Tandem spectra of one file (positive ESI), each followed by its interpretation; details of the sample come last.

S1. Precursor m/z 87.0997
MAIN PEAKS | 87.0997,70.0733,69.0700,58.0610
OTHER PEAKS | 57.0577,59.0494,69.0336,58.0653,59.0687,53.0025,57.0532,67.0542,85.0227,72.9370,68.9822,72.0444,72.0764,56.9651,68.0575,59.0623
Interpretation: Composition C5H12N+; not identified further. The selected precursor is its M+1 isotope peak. tR 280 s.

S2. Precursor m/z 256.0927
MAIN PEAKS | 256.0927 [precursor],196.0719 [C8H10N3O3+ loss of C2H4O2]
OTHER PEAKS | 210.1122,60.9816
Interpretation: C10H14N3O5+; most likely C10H13N3O5 as [M+H]+. No structure assigned. This scan alone may not settle the call. Estimated probability 0.88. tR 286 s.

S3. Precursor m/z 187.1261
MAIN PEAKS | 187.1264 [precursor],88.0215 [C3H6NS+ loss of C6H13N],83.0854 [C6H11+]
OTHER PEAKS | 92.0797,127.0589,145.0692,141.0924,105.0476 [C3H9N2S+ loss of C6H10],168.9922,126.0550,170.0705,55.9345,123.9457,145.1329,155.8582,87.9142,64.9748,61.9848
Interpretation: Tentatively 3-cyclohexyl-1,1-dimethylthiourea, CN(C)C(=S)NC1CCCCC1 (C9H18N2S, [M+H]+). This scan alone may not settle the call. Estimated probability 0.69. tR 281 s.
Chance of each structure for C9H18N2S [M+H]+: 3-cyclohexyl-1,1-dimethylthiourea, CN(C)C(=S)NC1CCCCC1, p=0.69; something else, p=0.31

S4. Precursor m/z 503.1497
MAIN PEAKS | 182.0812 [C9H12NO3+],165.0546 [C9H9O3+],136.0757 [C8H10NO+],258.0601 [C10H12NO7+],276.0713 [C10H14NO8+],304.0662 [C11H14NO9+],240.0503 [C10H10NO6+]
OTHER PEAKS | 84.0444 [C4H6NO+],322.0770 [C11H16NO10+],286.0560 [C11H12NO8+],212.0548 [C9H10NO5+],123.0436,130.0495,174.0396,140.1016,166.0135,178.0345,146.1098,111.9456,438.1779,120.1124,125.0164
Interpretation: Best ion formula, uncertain: C20H27N2O13+. Estimated probability 0.58. tR 290 s.
Chance of each structure for C20H26N2O13 [M+H]+: O=C(O)CCC(NC(=O)C(O)C(O)C(O)C(O)C(=O)O)C(=O)NC(Cc1ccc(O)cc1)C(=O)O (in silico), p=0.13; something else, p=0.87

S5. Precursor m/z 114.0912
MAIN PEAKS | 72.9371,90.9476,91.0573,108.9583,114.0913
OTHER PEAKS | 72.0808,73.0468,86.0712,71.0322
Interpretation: Composition C6H12NO+; not identified further. This ion alone may not settle the call. Some main peaks are unassigned, so the spectrum may be mixed. tR 286 s.

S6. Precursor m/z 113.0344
MAIN PEAKS | 113.0345 [precursor],70.0288 [C3H4NO+ loss of HNCO],96.0079 [C4H2NO2+ loss of NH3]
OTHER PEAKS | 95.0239 [C4H3N2O+ loss of H2O],67.0543
Interpretation: Likely Uracil, O=c1cc[nH]c(=O)[nH]1 (C4H4N2O2, [M+H]+). Class: Diazines. Estimated probability 0.81. tR 284 s.
Chance of each structure for C4H4N2O2 [M+H]+: Uracil, O=c1cc[nH]c(=O)[nH]1, p=0.81; something else, p=0.19

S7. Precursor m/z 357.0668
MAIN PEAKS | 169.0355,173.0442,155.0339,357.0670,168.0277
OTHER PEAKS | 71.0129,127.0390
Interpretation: Tentative formulas, best first: C12H13N4O9+, score 0.09. By mass alone: 155.0339 C7H7O4+. tR 288 s.

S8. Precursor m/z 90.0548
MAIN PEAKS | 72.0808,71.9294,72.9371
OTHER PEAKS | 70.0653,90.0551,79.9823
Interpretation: Best ion formula, uncertain: C3H8NO2+. Some main peaks are unassigned, so the spectrum may be mixed. tR 281 s.

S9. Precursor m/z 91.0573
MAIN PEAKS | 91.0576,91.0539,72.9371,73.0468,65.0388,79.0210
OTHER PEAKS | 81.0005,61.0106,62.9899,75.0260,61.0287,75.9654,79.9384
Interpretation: Losses from the precursor: H2O to 73.0468. tR 287 s.

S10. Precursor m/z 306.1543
MAIN PEAKS | 306.1543 [precursor],85.0283 [C4H5O2+],145.0495 [C6H9O4+]
OTHER PEAKS | 229.0704 [C10H13O6+ loss of C3H11NO],60.0810 [C3H10N+],214.0599,242.0551,144.1016 [C7H14NO2+],212.0556,84.0442 [C4H6NO+],103.0390 [C4H7O3+],127.0390 [C6H7O3+],194.0447,99.0437,260.0656,131.0897,196.0491,130.0497,247.0787,212.7766
Interpretation: Likely the lipid CAR 6:1;O3 (C13H23NO7, [M+H]+). Estimated probability 0.84. tR 284 s.

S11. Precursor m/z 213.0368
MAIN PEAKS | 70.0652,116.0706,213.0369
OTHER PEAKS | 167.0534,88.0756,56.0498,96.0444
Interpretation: Tentative formulas, best first: C5H13N2O3S2+, score 0.09. tR 280 s.

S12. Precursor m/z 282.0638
MAIN PEAKS | 150.0775,95.0491 [C6H7O+],264.0530 [C9H14NO6S+ loss of H2O],126.0218 [C2H8NO3S+],139.0390 [C7H7O3+],121.0286 [C7H5O2+],222.0427 [C7H12NO5S+ loss of C2H4O2]
OTHER PEAKS | 218.0481 [C8H12NO4S+ loss of CH2O2 + H2O],282.0646 [precursor],113.0597 [C6H9O2+],152.0009 [C3H6NO4S+],246.0437 [C9H12NO5S+ loss of 2 H2O],97.0288 [C5H5O2+],126.0549 [C6H8NO2+],71.0494 [C4H7O+],111.0436 [C6H7O2+],115.0387 [C5H7O3+],236.0586 [C8H14NO5S+ loss of CH2O2],108.0734,70.9865,71.0538
Interpretation: Best ion formula, uncertain: C9H16NO7S+. Estimated probability 0.81. tR 285 s.

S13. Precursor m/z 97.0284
MAIN PEAKS | 97.0284 [precursor],69.0336 [C4H5O+ loss of CO],55.9347
OTHER PEAKS | 78.9970,55.0546,79.0541,69.0698,55.9457,55.0182 [C3H3O+ loss of C2H2O],71.0127 [C3H3O2+ loss of C2H2],90.0574,67.0544,53.0025
Interpretation: Best ion formula, uncertain: C5H5O2+. May be an in-source fragment. Estimated probability 0.62. tR 285 s.

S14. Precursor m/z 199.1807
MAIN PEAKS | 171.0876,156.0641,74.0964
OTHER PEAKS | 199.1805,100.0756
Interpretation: Composition C11H23N2O+; not identified further. This scan alone may not settle the call. Some main peaks are unassigned, so the spectrum may be mixed. tR 286 s.

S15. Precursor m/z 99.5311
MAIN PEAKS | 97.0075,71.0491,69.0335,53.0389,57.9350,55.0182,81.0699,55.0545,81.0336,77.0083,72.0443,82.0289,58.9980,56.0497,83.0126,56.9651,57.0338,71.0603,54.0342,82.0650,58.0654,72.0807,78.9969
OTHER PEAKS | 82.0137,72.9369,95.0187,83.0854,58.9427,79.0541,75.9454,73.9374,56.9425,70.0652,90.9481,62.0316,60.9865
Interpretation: No annotation. tR 293 s.

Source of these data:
Organism: Homo sapiens
Preparation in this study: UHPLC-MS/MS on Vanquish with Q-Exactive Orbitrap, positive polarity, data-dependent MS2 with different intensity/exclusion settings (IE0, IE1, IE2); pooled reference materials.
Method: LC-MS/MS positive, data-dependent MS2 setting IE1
Material: meconium
Title: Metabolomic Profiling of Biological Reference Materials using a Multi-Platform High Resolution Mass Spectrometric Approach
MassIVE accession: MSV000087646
